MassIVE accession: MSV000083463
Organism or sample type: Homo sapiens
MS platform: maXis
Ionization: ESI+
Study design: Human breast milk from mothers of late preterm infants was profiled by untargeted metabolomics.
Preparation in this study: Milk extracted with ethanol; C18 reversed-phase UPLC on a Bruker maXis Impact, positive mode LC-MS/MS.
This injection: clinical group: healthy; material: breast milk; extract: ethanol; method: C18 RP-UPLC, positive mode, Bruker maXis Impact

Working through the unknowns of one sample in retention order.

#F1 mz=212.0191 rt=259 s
194.0090:18[C9H8NS2+] 169.9890:8 168.9992:5 167.9929:100[C7H6NS2+] 165.9770:19[C7H4NS2+] 136.0209:12[C7H6NS+ (piece *c1nc2ccccc2s1)] 135.0135:13[C7H5NS+•] 124.0193:5
Annotation: Likely 2-(1,3-benzothiazol-2-ylsulfanyl)ethanol, OCCSc1nc2ccccc2s1 (C9H9NOS2, [M+H]+). Class: Benzothiazoles. Confidence 0.73.
Candidates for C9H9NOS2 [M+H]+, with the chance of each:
- 2-(1,3-benzothiazol-2-ylsulfanyl)ethanol, OCCSc1nc2ccccc2s1 73%
- 1-(1,3-benzothiazol-2-ylsulfanyl)ethanol, CC(O)Sc1nc2ccccc2s1 3%
- 2-(2,1-benzothiazol-3-ylsulfanyl)ethanol, OCCSc1snc2ccccc12 3%
- something else 21%

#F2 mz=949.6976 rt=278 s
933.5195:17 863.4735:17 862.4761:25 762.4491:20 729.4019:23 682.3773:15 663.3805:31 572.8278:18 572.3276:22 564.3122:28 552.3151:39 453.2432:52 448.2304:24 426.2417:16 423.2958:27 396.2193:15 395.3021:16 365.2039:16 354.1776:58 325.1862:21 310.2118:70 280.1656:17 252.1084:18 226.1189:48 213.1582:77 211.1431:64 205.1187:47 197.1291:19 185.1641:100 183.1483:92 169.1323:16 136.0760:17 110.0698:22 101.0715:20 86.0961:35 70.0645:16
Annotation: By mass alone: 136.0760 C8H10NO+, 86.0961 C5H12N+, 70.0645 C4H8N+.

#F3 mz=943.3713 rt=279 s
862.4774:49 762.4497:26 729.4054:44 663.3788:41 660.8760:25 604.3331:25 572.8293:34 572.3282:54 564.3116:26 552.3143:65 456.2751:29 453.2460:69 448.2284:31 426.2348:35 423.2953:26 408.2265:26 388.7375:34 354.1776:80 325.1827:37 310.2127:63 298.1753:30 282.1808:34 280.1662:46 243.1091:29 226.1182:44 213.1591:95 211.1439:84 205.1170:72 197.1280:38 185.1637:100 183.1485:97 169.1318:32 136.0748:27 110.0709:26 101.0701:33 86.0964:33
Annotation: By mass alone: 101.0701 C4H9N2O+, 86.0964 C5H12N+.

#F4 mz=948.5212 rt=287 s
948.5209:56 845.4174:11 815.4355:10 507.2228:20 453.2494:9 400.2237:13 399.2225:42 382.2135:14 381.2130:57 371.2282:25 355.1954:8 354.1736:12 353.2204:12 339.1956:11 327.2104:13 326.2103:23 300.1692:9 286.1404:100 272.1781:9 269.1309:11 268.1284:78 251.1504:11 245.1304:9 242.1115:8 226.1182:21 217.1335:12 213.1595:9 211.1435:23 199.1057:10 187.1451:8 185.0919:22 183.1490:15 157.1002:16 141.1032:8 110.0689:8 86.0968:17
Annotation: By mass alone: 157.1002 C12H13+, 86.0968 C5H12N+.

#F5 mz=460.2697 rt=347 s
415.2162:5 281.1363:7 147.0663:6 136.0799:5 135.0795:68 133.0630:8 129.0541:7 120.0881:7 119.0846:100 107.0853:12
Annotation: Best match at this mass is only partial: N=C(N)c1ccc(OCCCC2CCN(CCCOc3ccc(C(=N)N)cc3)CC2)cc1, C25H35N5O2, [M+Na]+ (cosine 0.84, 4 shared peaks). By mass alone: 119.0846 C9H11+, 107.0853 C8H11+.

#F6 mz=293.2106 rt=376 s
293.2113:100[C18H29O3+ (precursor)] 275.2035:2 237.1461:2 165.1275:6[C11H17O+] 152.1133:2 151.1113:11[C10H15O+] 135.0813:2 133.0969:2 131.0837:2 121.0635:5[C8H9O+] 109.0648:2[C7H9O+] 105.0673:3 95.0506:3 93.0677:3
Annotation: The ion is C18H29O3+. A better scan would help confirm this. Confidence 0.98.

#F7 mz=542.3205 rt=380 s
485.2562:6 484.2587:7 483.2473:25[C23H41NaO7P+] 337.2712:5 185.0764:7 184.0723:100 146.9791:7 104.1074:23[C5H14NO+]
Annotation: Best ion formula, uncertain: C26H50NNaO7P+. Class: Glycerophospholipids. Confidence 0.87.

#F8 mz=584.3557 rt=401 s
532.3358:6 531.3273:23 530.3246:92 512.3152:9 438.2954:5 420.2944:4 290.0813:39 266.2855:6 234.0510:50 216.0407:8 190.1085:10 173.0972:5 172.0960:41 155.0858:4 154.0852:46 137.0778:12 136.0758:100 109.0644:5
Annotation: Neutral losses: 3 H2O to 530.3246. By mass alone: 136.0758 C8H10NO+, 109.0644 C7H9O+.

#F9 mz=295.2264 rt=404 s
277.2163:27[C18H29O2+] 179.1422:82[C12H19O+] 167.1055:10[C10H15O2+] 165.1262:11[C11H17O+] 163.1117:20[C11H15O+] 161.1286:16 153.1270:25[C10H17O+] 151.1109:100[C10H15O+] 149.1322:18[C11H17+] 147.1138:15 141.0851:11 135.1163:40[C10H15+] 133.1016:42[C10H13+] 131.0820:11 121.1025:27 119.0848:24[C9H11+] 113.0956:13[C7H13O+] 109.1007:30[C8H13+] 109.0638:14[C7H9O+] 107.0849:49[C8H11+] 107.0471:10 105.0700:32[C8H9+] 105.0448:15 99.0806:17[C6H11O+] 97.0651:23[C6H9O+] 95.0850:61[C7H11+] 95.0488:18[C6H7O+] 94.0752:11 93.0693:43[C7H9+] 91.0543:34[C7H7+] 83.0482:17[C5H7O+] 81.0706:16 81.0333:11[C5H5O+] 79.0537:27[C6H7+] 71.0866:18 67.0545:10[C5H7+]
Annotation: C18H31O3+; most likely C18H30O3 as [M+H]+. No structure assigned. Confidence 0.82.

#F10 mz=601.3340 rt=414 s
342.3127:19 341.3055:100[C21H41O3+] 261.0361:5[C6H14O9P+] 173.0179:4 155.0104:14[C3H8O5P+]
Annotation: Probably LPI 18:0, C27H53O12P, as [M+H]+. Confidence 0.78.

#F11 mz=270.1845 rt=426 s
270.1840:4[C18H24NO+ (precursor)] 215.1620:15 214.1582:100[C15H20N+] 212.1468:14 186.1284:13 184.1113:14[C13H14N+] 183.1042:4 173.1170:4 172.1116:38[C12H14N+] 144.0789:17
Annotation: C18H24NO+; most likely C18H23NO as [M+H]+. No structure assigned. A better scan would help confirm this. Confidence 0.90.

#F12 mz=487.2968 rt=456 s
432.2366:4 431.2339:13[C25H36O4P+] 376.1740:27 375.1726:100[C21H28O4P+] 320.1099:14 319.1093:78[C17H20O4P+] 264.0471:5 263.0459:33[C13H12O4P+]
Annotation: [M+H]+ of C29H43O4P; best candidate, uncertain: CC(C)(C)c1cc2c(c(C(C)(C)C)c1)OP(=O)(O)Oc1c(cc(C(C)(C)C)cc1C(C)(C)C)C2. Class: Organic phosphoric acids and derivatives. Confidence 0.53.
Candidates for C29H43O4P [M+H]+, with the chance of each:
- CC(C)(C)c1cc2c(c(C(C)(C)C)c1)OP(=O)(O)Oc1c(cc(C(C)(C)C)cc1C(C)(C)C)C2 53%
- CC(C)(C)c1ccc2c(C(C)(C)C)c1Cc1c(C(C)(C)C)ccc(c1C(C)(C)C)OP(=O)(O)O2 4%
- COP1(=O)Oc2c(cc(C(C)(C)C)cc2C(C)(C)C)-c2cc(C(C)(C)C)cc(C(C)(C)C)c2O1 4%
- CC(C)(C)c1cc2c(c(C(C)(C)C)c1)Cc1c(cc(C(C)(C)C)cc1C(C)(C)C)OP(=O)(O)O2 4%
- something else 35%

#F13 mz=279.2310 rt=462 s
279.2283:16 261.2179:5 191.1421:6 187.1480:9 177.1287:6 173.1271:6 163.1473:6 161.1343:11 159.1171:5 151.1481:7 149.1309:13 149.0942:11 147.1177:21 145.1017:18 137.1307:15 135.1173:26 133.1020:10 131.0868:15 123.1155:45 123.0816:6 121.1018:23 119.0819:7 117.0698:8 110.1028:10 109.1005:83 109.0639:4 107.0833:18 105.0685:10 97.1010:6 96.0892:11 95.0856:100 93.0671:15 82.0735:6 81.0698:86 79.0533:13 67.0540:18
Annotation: Formula candidates: C18H31O2+ (44% of fragment height). If C18H31O2+: peaks explained: 191.1421 C13H19O+, 163.1473 C12H19+, 151.1481 C11H19+, 149.1309 C11H17+, 135.1173 C10H15+, 123.1155 C9H15+, 117.0698 C9H9+, 109.1005 C8H13+, 109.0639 C7H9O+, 97.1010 C7H13+, 95.0856 C7H11+, 81.0698 C6H9+, 79.0533 C6H7+, 67.0540 C5H7+.

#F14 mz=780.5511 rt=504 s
780.5506:100[C42H80NNaO8P+ (precursor)] 723.4833:6 722.4828:24 721.4770:58[C39H71NaO8P+] 599.4941:4 598.4879:18 597.4855:55 576.5050:11 575.5034:26 465.2391:4 184.0726:6 164.9909:3[C2H7NaO5P+] 146.9808:68[C2H5NaO4P+] 86.0965:6[C5H12N+]
Annotation: A weak lead: PC 34:2, C42H80NO8P, [M+Na]+. Confidence 0.61.

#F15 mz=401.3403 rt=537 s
401.3401:100[C27H45O2+ (precursor)] 384.3340:10 383.3324:36 365.3192:13[C27H41+] 271.2072:6 253.1944:5 239.1788:5 211.1464:6[C16H19+] 201.1621:6[C15H21+] 184.0704:9 175.1084:15 173.1316:5[C13H17+] 171.1165:5[C13H15+] 161.0964:7[C11H13O+] 159.1167:10[C12H15+] 157.0983:9 149.1301:6 147.1157:11[C11H15+] 145.1002:12[C11H13+] 133.0998:9[C10H13+] 123.1126:7 95.0859:22[C7H11+] 93.0670:5 81.0704:7[C6H9+]
Annotation: C27H45O2+; most likely C27H44O2 as [M+H]+. No structure assigned. Class: Steroids and steroid derivatives. Confidence 0.81.
Candidates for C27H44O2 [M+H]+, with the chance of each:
- alfacalcidol, C=C1C(=CC=C2CCCC3(C)C2CCC3C(C)CCCC(C)C)CC(O)CC1O 22%
- 7-Oxocholesterol, CC(C)CCCC(C)C1CCC2C3C(=O)C=C4CC(O)CCC4(C)C3CCC12C 17%
- 7-Dehydrocholesterol 5,6-oxide, CC(C)CCCC(C)C1CCC2C3=CC4OC45CC(O)CCC5(C)C3CCC21C 8%
- something else 53%

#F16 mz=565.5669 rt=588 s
565.5651:6[C36H73N2O2+ (precursor)] 328.3365:7 327.3361:28[C20H43N2O+] 327.3040:5 311.3147:15 310.3094:84[C20H40NO+] 309.3260:15[C20H41N2+] 300.3071:6 299.3066:31 284.2827:5 283.2813:17 282.2787:100[C18H36NO+] 281.2945:16[C18H37N2+]
Annotation: [M+H]+ of C36H72N2O2; probably N-[2-(hexadecanoylamino)ethyl]octadecanamide, CCCCCCCCCCCCCCCCCC(=O)NCCNC(=O)CCCCCCCCCCCCCCC or a near isomer. Class: Fatty Acyls. Confidence 0.73.
Candidates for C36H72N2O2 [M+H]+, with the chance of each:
- N-[2-(hexadecanoylamino)ethyl]octadecanamide, CCCCCCCCCCCCCCCCCC(=O)NCCNC(=O)CCCCCCCCCCCCCCC 73%
- something else 27%
